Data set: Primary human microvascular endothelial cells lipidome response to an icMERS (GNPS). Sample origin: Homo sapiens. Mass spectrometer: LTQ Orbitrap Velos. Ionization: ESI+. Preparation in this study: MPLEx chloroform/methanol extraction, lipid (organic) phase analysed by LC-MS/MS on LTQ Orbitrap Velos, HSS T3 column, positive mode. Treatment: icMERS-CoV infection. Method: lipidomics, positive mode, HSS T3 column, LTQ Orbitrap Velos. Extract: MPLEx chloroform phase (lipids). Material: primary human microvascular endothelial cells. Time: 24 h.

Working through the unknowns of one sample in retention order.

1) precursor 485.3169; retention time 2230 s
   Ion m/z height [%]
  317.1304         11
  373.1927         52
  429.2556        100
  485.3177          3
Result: Ion formula probably C30H46O3P+. Class: Benzene and substituted derivatives.
Annotated peaks: 485.3177 = C30H46O3P+ precursor | 429.2556 = C26H38O3P+ | 373.1927 = C22H30O3P+ | 317.1304 = C18H22O3P+

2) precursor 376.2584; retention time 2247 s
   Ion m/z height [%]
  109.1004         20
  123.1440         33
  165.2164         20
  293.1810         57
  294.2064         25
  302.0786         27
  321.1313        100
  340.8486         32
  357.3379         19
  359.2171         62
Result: Small ions: 109.1004 C8H13+.

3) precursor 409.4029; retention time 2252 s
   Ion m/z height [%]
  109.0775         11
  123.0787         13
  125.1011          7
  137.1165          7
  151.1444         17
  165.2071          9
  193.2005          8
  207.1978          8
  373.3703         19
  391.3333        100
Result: The ion is C27H53O2+. This scan alone may not settle the call. Much of the strong signal is not assigned to this ion.

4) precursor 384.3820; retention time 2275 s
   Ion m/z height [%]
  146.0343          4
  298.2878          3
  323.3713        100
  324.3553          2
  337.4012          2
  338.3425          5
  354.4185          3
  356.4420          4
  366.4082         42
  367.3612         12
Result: Ion formula probably C24H50NO2+. This scan alone may not settle the call. Much of the strong signal is not assigned to this ion.

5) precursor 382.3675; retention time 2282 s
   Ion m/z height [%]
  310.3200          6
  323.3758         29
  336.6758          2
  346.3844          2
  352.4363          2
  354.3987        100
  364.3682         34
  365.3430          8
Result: Ion formula probably C24H48NO2+. Much of the strong signal is not assigned to this ion.

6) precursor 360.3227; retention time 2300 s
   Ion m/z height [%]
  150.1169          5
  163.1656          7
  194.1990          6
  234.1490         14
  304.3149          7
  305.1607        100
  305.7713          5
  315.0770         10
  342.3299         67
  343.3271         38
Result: Ion formula probably C22H43NNaO+. Another ion of the same compound would help confirm this.

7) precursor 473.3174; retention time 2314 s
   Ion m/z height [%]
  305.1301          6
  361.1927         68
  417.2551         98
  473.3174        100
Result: Ion C29H46O3P+, likely [M+H]+ of C29H45O3P; structure open. Class: Benzene and substituted derivatives.
Annotated peaks: 473.3174 = C29H46O3P+ precursor | 417.2551 = C25H38O3P+ | 361.1927 = C21H30O3P+ | 305.1301 = C17H22O3P+
Possible structures for C29H45O3P [M+H]+ (probability): 30% CC(C)(C)c1ccc(OP(C)(=O)Oc2ccc(C(C)(C)C)cc2C(C)(C)C)c(C(C)(C)C)c1 | 11% bis(2,4-ditert-butylphenyl) methyl phosphite, COP(Oc1ccc(C(C)(C)C)cc1C(C)(C)C)Oc1ccc(C(C)(C)C)cc1C(C)(C)C | 4% Cc1cc(C(C)(C)C)c(OP(O)Oc2ccc(C(C)(C)C)cc2C(C)(C)C)c(C(C)(C)C)c1 | 3% Cc1cc(C(C)(C)C)cc(C(C)(C)C)c1OP(O)Oc1ccc(C(C)(C)C)cc1C(C)(C)C | 52% none of these

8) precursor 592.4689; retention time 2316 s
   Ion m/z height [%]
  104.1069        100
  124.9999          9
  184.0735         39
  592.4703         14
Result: Ion C32H67NO6P+, likely [M+H]+ of C32H66NO6P; structure open. Class: Glycerophospholipids.
Annotated peaks: 592.4703 = C32H67NO6P+ precursor | 184.0735 = C5H15NO4P+ | 124.9999 = C2H6O4P+ | 104.1069 = C5H14NO+
